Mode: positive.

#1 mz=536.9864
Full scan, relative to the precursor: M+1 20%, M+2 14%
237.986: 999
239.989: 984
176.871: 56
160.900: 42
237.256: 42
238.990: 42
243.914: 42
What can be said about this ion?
Likely inorganic or metal-containing ion. (p = 0.80). Eluted at 4.8 min.

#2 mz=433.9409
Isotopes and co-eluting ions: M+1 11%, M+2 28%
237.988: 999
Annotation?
Likely inorganic or metal-containing ion. This scan alone may not settle the call. (p = 0.78). Eluted at 4.8 min.

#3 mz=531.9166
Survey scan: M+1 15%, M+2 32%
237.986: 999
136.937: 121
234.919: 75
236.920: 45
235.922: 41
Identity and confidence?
Likely inorganic or metal-containing ion. (p = 0.80). Eluted at 4.8 min.

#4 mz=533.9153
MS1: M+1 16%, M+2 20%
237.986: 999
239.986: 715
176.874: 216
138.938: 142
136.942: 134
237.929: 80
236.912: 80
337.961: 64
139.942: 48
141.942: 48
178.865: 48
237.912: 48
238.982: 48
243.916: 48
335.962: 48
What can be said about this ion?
Likely inorganic or metal-containing ion. (p = 0.80). Eluted at 4.8 min.

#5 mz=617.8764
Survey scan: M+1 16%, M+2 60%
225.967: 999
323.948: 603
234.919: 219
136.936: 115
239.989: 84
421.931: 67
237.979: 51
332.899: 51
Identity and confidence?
Likely inorganic or metal-containing ion. (p = 0.80). Eluted at 4.8 min.

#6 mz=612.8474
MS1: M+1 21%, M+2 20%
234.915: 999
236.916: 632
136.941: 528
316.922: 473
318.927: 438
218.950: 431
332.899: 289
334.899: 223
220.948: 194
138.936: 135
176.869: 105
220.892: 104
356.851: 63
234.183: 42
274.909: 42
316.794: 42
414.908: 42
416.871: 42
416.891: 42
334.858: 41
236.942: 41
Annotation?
Likely inorganic or metal-containing ion. (p = 0.65). Eluted at 4.8 min.

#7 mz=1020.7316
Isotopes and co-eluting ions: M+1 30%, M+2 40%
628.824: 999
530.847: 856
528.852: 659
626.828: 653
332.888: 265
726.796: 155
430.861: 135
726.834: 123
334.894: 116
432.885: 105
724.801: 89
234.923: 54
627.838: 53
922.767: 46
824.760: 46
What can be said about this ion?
Likely salt cluster ion: C11H6O20F15P2Na6K2+. (p = 0.75). Eluted at 4.8 min.

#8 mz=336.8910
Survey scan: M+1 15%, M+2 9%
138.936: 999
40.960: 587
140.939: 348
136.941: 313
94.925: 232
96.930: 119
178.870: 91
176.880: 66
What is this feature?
Likely inorganic or metal-containing ion. (p = 0.80). Eluted at 4.8 min.

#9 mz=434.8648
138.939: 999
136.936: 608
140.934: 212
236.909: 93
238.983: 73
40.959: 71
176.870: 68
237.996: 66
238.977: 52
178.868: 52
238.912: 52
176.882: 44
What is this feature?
Likely inorganic or metal-containing ion. (p = 0.80). Eluted at 4.8 min.

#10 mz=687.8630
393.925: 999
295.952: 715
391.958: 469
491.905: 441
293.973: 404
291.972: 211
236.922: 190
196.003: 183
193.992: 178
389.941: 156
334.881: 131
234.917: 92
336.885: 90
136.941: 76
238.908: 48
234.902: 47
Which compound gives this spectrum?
Likely inorganic or metal-containing ion. (p = 0.80). Eluted at 4.9 min.

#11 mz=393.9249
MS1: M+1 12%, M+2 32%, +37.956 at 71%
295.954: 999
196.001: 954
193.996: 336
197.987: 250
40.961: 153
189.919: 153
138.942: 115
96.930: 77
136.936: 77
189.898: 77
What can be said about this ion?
Likely inorganic or metal-containing ion. (p = 0.80). Eluted at 4.9 min.

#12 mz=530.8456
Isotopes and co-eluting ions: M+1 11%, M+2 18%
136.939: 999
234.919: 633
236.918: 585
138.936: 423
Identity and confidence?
Likely inorganic or metal-containing ion. (p = 0.80). Eluted at 4.9 min.

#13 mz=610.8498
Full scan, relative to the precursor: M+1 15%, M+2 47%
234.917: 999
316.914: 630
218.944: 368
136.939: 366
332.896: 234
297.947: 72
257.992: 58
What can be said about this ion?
Likely inorganic or metal-containing ion. (p = 0.80). Eluted at 4.9 min.

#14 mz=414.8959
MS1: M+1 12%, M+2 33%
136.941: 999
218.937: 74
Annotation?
Likely inorganic or metal-containing ion. This scan alone may not settle the call. (p = 0.78). Eluted at 4.9 min.

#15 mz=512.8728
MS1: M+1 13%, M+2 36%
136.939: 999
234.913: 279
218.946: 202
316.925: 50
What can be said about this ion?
Likely inorganic or metal-containing ion. This scan alone may not settle the call. (p = 0.78). Eluted at 4.9 min.

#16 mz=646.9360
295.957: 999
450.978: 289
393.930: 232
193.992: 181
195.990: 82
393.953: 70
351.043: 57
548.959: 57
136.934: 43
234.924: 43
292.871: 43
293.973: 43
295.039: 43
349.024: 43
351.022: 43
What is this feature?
Likely inorganic or metal-containing ion. (p = 0.65). Eluted at 4.9 min.

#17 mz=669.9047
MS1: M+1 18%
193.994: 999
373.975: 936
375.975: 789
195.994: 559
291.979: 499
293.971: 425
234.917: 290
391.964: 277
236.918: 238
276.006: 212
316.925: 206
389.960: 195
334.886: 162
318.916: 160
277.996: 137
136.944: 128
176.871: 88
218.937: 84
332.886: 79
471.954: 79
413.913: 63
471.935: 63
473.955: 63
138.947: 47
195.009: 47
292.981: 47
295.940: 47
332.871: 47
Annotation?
Likely inorganic or metal-containing ion. (p = 0.65). Eluted at 4.9 min.

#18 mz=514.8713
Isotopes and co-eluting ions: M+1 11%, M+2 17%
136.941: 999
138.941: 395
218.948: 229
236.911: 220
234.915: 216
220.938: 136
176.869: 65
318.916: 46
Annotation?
Likely inorganic or metal-containing ion. (p = 0.80). Eluted at 4.9 min.

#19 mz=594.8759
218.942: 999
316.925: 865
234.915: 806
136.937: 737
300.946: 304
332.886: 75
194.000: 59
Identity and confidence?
Likely inorganic or metal-containing ion. (p = 0.80). Eluted at 4.9 min.

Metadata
Sample origin: Homo sapiens
Instrument: ABI Sciex 6600 TripleTOF
Sample: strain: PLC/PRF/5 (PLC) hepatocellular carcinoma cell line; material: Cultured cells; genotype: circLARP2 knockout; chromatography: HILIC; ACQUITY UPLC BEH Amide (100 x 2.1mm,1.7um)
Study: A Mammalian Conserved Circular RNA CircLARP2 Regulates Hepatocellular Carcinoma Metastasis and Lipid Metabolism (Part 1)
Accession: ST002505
